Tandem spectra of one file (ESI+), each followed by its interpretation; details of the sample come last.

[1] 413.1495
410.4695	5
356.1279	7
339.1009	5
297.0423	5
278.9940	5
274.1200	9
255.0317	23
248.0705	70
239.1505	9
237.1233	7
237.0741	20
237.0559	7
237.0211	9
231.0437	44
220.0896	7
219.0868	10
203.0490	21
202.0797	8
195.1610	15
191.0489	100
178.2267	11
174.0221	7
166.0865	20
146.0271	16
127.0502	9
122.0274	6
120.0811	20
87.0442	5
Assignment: The ion is C15H26NO12+. What was isolated is the M+1 isotope of that ion. CE 25.

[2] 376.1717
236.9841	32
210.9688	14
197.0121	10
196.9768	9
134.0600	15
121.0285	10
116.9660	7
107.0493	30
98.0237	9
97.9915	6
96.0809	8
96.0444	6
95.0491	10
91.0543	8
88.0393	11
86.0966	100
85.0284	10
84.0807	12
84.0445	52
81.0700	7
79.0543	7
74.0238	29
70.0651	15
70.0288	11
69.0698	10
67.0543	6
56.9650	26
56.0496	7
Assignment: Small ions: 134.0600 C8H8NO+, 107.0493 C7H7O+, 98.0237 C4H4NO2+, 96.0809 C6H10N+, 96.0444 C5H6NO+, 95.0491 C6H7O+, 91.0543 C7H7+, 88.0393 C3H6NO2+, 86.0966 C5H12N+, 85.0284 C4H5O2+, 84.0807 C5H10N+, 84.0445 C4H6NO+, 81.0700 C6H9+, 79.0543 C6H7+, 74.0238 C2H4NO2+, 70.0651 C4H8N+, 70.0288 C3H4NO+, 69.0698 C5H9+, 67.0543 C5H7+, 56.0496 C3H6N+. Often a marker: 86.0966 (leucine or isoleucine immonium), 84.0445 (glutamate or glutamine fragment); isomers are possible. No formula scored well. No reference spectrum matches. CE 80.

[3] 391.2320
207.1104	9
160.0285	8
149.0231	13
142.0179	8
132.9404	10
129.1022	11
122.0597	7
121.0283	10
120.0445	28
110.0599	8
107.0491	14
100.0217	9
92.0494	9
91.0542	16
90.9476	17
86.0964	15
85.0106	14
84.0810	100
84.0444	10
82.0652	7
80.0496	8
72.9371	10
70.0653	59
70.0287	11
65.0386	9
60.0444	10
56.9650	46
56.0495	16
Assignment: The ion is C18H32N4NaO4+. A better scan would help confirm this. CE 80.
Peak assignments: m/z 56.0495 C3H6N+ | m/z 60.0444 C2H6NO+ | m/z 65.0386 C5H5+ | m/z 70.0287 C3H4NO+ | m/z 70.0653 C4H8N+ | m/z 80.0496 C5H6N+ | m/z 82.0652 C5H8N+ | m/z 84.0444 C4H6NO+ | m/z 84.0810 C5H10N+ | m/z 86.0964 C5H12N+ | m/z 91.0542 C7H7+ | m/z 92.0494 C6H6N+ | m/z 107.0491 C7H7O+ | m/z 110.0599 C6H8NO+ | m/z 120.0445 C7H6NO+ | m/z 121.0283 C7H5O2+ | m/z 122.0597 C7H8NO+ | m/z 129.1022 C6H13N2O+ | m/z 149.0231 C8H5O3+ | m/z 207.1104 C9H16N2NaO2+

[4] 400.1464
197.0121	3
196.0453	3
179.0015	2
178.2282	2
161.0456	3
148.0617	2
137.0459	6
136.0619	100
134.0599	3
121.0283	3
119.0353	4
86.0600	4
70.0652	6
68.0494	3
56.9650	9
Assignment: Ion formula probably C15H22N5O8+. Likely class: Purine nucleosides. CE 80.
Peak assignments: m/z 70.0652 C4H8N+ | m/z 119.0353 C5H3N4+ | m/z 136.0619 C5H6N5+ | m/z 137.0459 C5H5N4O+
Candidates for C15H21N5O8 [M+H]+, with the chance of each: Nc1ncnc2c1ncn2C1OC(CO)C(O)C1OC1OC(CO)C(O)C1O (15%) | Nc1ncnc2c1ncn2C1OC(COC2OC(CO)C(O)C2O)C(O)C1O (6%) | Nc1ncnc2c1ncn2C1OC(CO)C(OC2OC(CO)C(O)C2O)C1O (5%) | Ribosyladenosine, Nc1ncnc2c1ncn2C1(C2OC(CO)C(O)C2O)OC(CO)C(O)C1O (5%) | none of these (69%)

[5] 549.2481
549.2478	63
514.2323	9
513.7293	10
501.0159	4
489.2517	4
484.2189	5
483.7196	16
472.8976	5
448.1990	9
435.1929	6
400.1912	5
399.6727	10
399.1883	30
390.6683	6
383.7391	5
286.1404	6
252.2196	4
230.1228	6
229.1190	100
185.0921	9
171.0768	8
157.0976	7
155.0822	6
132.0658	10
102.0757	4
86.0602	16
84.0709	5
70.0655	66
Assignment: Small ions: 171.0768 C7H11N2O3+, 157.0976 C7H13N2O2+, 155.0822 C7H11N2O2+, 132.0658 C5H10NO3+, 86.0602 C4H8NO+, 70.0655 C4H8N+. Often a marker: 70.0655 (proline immonium); isomers are possible. No formula scored well. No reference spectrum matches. CE 25.

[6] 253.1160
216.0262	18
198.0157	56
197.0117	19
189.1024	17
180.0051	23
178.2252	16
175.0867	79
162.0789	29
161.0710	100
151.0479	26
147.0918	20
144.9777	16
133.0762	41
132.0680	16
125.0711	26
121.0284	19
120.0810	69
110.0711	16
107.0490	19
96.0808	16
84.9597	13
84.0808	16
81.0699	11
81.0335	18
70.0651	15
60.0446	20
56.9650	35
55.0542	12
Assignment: [M+Na]+ of C10H18N2O4; probably valerylglutamine, CCCCC(=O)NC(CCC(N)=O)C(=O)O or a near isomer. Likely class: Carboxylic acids and derivatives. A better scan would help confirm this. CE 50.
Peak assignments: m/z 55.0542 C4H7+ | m/z 60.0446 C2H6NO+ | m/z 70.0651 C4H8N+ | m/z 81.0335 C5H5O+ | m/z 81.0699 C6H9+ | m/z 84.0808 C5H10N+ | m/z 96.0808 C6H10N+ | m/z 107.0490 C7H7O+ | m/z 120.0810 C8H10N+ | m/z 121.0284 C7H5O2+ | m/z 125.0711 C6H9N2O+ | m/z 132.0680 C8H8N2+• | m/z 133.0762 C8H9N2+ | m/z 147.0918 C9H11N2+ | m/z 151.0479 C5H8N2NaO2+ | m/z 161.0710 C9H9N2O+ loss of CH9NaO3 | m/z 162.0789 C9H10N2O+• | m/z 175.0867 C10H11N2O+ loss of H7NaO3
Candidates for C10H18N2O4 [M+Na]+, with the chance of each: valerylglutamine, CCCCC(=O)NC(CCC(N)=O)C(=O)O (15%) | isovalerylglutamine, CC(C)CC(=O)NC(CCC(N)=O)C(=O)O (4%) | none of these (81%)

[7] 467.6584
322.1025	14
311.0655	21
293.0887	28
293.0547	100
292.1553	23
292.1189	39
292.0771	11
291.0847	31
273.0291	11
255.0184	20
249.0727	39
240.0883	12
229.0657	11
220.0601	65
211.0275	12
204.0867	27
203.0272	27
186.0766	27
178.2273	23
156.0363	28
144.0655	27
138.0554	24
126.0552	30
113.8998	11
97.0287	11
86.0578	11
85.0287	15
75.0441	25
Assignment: Small ions: 144.0655 C6H10NO3+, 138.0554 C7H8NO2+, 126.0552 C6H8NO2+, 97.0287 C5H5O2+, 85.0287 C4H5O2+, 75.0441 C3H7O2+. No formula scored well. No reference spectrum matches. CE 40.

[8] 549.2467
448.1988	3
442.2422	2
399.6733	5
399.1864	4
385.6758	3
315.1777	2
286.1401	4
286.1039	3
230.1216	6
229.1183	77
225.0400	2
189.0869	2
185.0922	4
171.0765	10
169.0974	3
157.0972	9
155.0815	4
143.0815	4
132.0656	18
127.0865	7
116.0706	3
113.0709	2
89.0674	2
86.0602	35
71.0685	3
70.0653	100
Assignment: Small ions: 171.0765 C7H11N2O3+, 157.0972 C7H13N2O2+, 132.0656 C5H10NO3+, 127.0865 C6H11N2O+, 86.0602 C4H8NO+, 70.0653 C4H8N+. Often a marker: 70.0653 (proline immonium); isomers are possible. No formula scored well. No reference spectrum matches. CE 40.

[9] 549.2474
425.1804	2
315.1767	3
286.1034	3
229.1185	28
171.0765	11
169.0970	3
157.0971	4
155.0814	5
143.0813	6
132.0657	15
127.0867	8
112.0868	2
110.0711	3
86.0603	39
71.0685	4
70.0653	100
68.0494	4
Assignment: Small ions: 171.0765 C7H11N2O3+, 143.0813 C6H11N2O2+, 132.0657 C5H10NO3+, 127.0867 C6H11N2O+, 86.0603 C4H8NO+, 70.0653 C4H8N+. Often a marker: 70.0653 (proline immonium); isomers are possible. No formula scored well. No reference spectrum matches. CE 50.

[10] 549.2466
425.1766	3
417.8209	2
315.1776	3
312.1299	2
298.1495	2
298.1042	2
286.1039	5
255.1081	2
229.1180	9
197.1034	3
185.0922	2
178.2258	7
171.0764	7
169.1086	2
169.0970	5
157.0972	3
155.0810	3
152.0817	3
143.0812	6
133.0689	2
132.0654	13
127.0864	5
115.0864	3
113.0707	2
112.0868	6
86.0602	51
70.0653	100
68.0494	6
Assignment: Small ions: 171.0764 C7H11N2O3+, 132.0654 C5H10NO3+, 127.0864 C6H11N2O+, 112.0868 C5H10N3+, 86.0602 C4H8NO+, 70.0653 C4H8N+, 68.0494 C4H6N+. Often a marker: 70.0653 (proline immonium); isomers are possible. Tentative formulas, best first: C28H33N6O6+ (85% of fragment height). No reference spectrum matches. CE 60.

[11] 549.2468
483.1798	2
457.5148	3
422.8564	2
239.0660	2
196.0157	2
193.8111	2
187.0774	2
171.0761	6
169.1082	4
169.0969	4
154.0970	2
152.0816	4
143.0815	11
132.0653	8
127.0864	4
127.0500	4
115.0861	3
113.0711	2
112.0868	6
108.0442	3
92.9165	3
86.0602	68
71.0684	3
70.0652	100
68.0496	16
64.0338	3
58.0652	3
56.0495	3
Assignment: Small ions: 143.0815 C6H11N2O2+, 132.0653 C5H10NO3+, 112.0868 C5H10N3+, 86.0602 C4H8NO+, 70.0652 C4H8N+, 68.0496 C4H6N+. Often a marker: 70.0652 (proline immonium); isomers are possible. No formula scored well. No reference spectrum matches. CE 80.

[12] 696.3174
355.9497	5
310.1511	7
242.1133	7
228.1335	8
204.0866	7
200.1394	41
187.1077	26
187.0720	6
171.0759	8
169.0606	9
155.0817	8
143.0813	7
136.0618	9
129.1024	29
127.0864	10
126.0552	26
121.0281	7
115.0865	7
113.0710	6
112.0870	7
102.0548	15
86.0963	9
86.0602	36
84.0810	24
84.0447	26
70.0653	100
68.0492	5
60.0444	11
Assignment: Small ions: 169.0606 C7H9N2O3+, 155.0817 C7H11N2O2+, 143.0813 C6H11N2O2+, 136.0618 C5H6N5+, 129.1024 C6H13N2O+, 127.0864 C6H11N2O+, 126.0552 C6H8NO2+, 115.0865 C5H11N2O+, 113.0710 C5H9N2O+, 112.0870 C5H10N3+, 102.0548 C4H8NO2+, 86.0963 C5H12N+, 86.0602 C4H8NO+, 84.0810 C5H10N+, 84.0447 C4H6NO+, 70.0653 C4H8N+, 68.0492 C4H6N+, 60.0444 C2H6NO+. Often a marker: 84.0810 (lysine or pipecolate immonium), 84.0447 (glutamate or glutamine fragment), 70.0653 (proline immonium); isomers are possible. No formula scored well. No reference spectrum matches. CE 50.

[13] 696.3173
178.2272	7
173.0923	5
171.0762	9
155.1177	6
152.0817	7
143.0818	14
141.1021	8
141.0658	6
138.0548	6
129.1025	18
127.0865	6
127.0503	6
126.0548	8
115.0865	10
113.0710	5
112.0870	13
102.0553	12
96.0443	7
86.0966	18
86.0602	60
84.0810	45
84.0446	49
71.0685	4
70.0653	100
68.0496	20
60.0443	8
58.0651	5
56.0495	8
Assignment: Small ions: 171.0762 C7H11N2O3+, 155.1177 C8H15N2O+, 152.0817 C7H10N3O+, 143.0818 C6H11N2O2+, 141.1021 C7H13N2O+, 141.0658 C6H9N2O2+, 138.0548 C7H8NO2+, 129.1025 C6H13N2O+, 127.0865 C6H11N2O+, 127.0503 C5H7N2O2+, 126.0548 C6H8NO2+, 115.0865 C5H11N2O+, 113.0710 C5H9N2O+, 112.0870 C5H10N3+, 102.0553 C4H8NO2+, 96.0443 C5H6NO+, 86.0966 C5H12N+, 86.0602 C4H8NO+, 84.0810 C5H10N+, 84.0446 C4H6NO+, 70.0653 C4H8N+, 68.0496 C4H6N+, 60.0443 C2H6NO+, 58.0651 C3H8N+, 56.0495 C3H6N+. Often a marker: 86.0966 (leucine or isoleucine immonium), 84.0810 (lysine or pipecolate immonium), 84.0446 (glutamate or glutamine fragment); isomers are possible. No formula scored well. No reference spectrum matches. CE 80.

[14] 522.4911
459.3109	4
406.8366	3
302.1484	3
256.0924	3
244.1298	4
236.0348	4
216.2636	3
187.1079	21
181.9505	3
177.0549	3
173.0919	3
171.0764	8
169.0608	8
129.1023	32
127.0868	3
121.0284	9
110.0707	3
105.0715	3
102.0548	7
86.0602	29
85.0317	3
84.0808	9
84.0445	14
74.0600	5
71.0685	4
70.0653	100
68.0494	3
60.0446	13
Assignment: Small ions: 171.0764 C7H11N2O3+, 169.0608 C7H9N2O3+, 129.1023 C6H13N2O+, 102.0548 C4H8NO2+, 86.0602 C4H8NO+, 84.0808 C5H10N+, 84.0445 C4H6NO+, 74.0600 C3H8NO+, 70.0653 C4H8N+, 60.0446 C2H6NO+. Often a marker: 70.0653 (proline immonium); isomers are possible. No formula scored well. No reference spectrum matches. CE 40.

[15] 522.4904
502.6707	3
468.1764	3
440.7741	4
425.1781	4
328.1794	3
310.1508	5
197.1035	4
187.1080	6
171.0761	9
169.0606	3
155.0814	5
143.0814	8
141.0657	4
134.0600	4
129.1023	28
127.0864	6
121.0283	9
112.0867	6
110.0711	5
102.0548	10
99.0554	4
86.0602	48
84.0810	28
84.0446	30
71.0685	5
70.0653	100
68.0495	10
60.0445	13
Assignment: C33H64NO3+; most likely C33H63NO3 as [M+H]+. No structure assigned. A better scan would help confirm this. CE 60.
Peak assignments: m/z 60.0445 C2H6NO+ | m/z 68.0495 C4H6N+ | m/z 70.0653 C4H8N+ | m/z 84.0446 C4H6NO+ | m/z 84.0810 C5H10N+ | m/z 86.0602 C4H8NO+ | m/z 102.0548 C4H8NO2+ | m/z 121.0283 C7H5O2+
Candidates for C33H63NO3 [M+H]+, with the chance of each: CCCCCCCCCCCCCCCCCCCCCCCCCCCC(=O)N1CCCC1C(=O)O (in silico) (16%) | none of these (84%)

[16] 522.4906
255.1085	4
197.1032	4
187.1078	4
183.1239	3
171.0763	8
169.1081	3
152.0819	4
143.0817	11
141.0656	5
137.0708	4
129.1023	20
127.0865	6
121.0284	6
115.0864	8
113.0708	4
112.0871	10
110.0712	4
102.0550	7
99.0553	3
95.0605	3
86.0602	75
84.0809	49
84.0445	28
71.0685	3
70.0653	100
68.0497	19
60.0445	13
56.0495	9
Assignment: C33H64NO3+; most likely C33H63NO3 as [M+H]+. No structure assigned. A better scan would help confirm this. CE 80.
Peak assignments: m/z 56.0495 C3H6N+ | m/z 60.0445 C2H6NO+ | m/z 68.0497 C4H6N+ | m/z 70.0653 C4H8N+ | m/z 84.0445 C4H6NO+ | m/z 84.0809 C5H10N+ | m/z 86.0602 C4H8NO+ | m/z 102.0550 C4H8NO2+ | m/z 121.0284 C7H5O2+
Candidates for C33H63NO3 [M+H]+, with the chance of each: CCCCCCCCCCCCCCCCCCCCCCCCCCCC(=O)N1CCCC1C(=O)O (in silico) (16%) | none of these (84%)

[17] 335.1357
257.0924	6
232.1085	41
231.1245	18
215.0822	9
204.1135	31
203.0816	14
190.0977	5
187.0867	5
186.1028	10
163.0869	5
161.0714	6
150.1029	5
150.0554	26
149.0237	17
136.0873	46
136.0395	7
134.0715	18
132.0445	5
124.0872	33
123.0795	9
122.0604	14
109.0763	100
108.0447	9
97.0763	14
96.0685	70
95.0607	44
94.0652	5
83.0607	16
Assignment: Ion formula probably C15H19N4O5+. CE 40.
Peak assignments: m/z 83.0607 C4H7N2+ | m/z 94.0652 C6H8N+ | m/z 95.0607 C5H7N2+ | m/z 97.0763 C5H9N2+ | m/z 108.0447 C6H6NO+ | m/z 109.0763 C6H9N2+ | m/z 122.0604 C7H8NO+ | m/z 124.0872 C6H10N3+ | m/z 132.0445 C8H6NO+ | m/z 134.0715 C7H8N3+ | m/z 136.0395 C7H6NO2+ | m/z 136.0873 C7H10N3+ | m/z 149.0237 C8H5O3+ | m/z 150.0554 C8H8NO2+ | m/z 150.1029 C8H12N3+ | m/z 161.0714 C9H9N2O+ | m/z 163.0869 C9H11N2O+ | m/z 186.1028 C11H12N3+ | m/z 187.0867 C11H11N2O+ | m/z 190.0977 C10H12N3O+ | m/z 203.0816 C11H11N2O2+ | m/z 204.1135 C11H14N3O+ | m/z 215.0822 C12H11N2O2+ | m/z 231.1245 C12H15N4O+ | m/z 232.1085 C12H14N3O2+ | m/z 257.0924 C14H13N2O3+ loss of CH6N2O2

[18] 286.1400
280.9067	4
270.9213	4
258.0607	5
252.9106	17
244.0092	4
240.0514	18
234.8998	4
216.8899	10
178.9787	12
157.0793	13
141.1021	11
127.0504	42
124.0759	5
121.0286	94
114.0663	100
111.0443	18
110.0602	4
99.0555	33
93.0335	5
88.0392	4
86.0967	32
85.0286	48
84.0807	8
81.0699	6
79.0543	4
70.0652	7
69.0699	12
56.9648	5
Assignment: Ion formula probably C12H20N3O5+. CE 40.
Peak assignments: m/z 69.0699 C5H9+ | m/z 70.0652 C4H8N+ | m/z 79.0543 C6H7+ | m/z 81.0699 C6H9+ | m/z 84.0807 C5H10N+ | m/z 85.0286 C4H5O2+ | m/z 86.0967 C5H12N+ | m/z 88.0392 C3H6NO2+ | m/z 93.0335 C6H5O+ | m/z 99.0555 C4H7N2O+ | m/z 110.0602 C6H8NO+ | m/z 111.0443 C6H7O2+ | m/z 114.0663 C4H8N3O+ | m/z 121.0286 C7H5O2+ | m/z 124.0759 C7H10NO+ | m/z 127.0504 C5H7N2O2+ | m/z 141.1021 C7H13N2O+

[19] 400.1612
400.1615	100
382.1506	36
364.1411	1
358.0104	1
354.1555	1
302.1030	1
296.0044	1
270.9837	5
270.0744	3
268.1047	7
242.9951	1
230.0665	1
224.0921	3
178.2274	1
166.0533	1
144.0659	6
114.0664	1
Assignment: Neutral losses: H2O to 382.1506. Tentative formulas, best first: C18H26NO9+ (62% of fragment height). Top candidate: [M+H]+ of C18H25NO9. Assuming C18H26NO9+: assigned ions: 382.1506 C18H24NO8+, 224.0921 C11H14NO4+, 144.0659 C6H10NO3+. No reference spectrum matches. CE 15.

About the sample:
Organism listed for the study: Homo sapiens
Title: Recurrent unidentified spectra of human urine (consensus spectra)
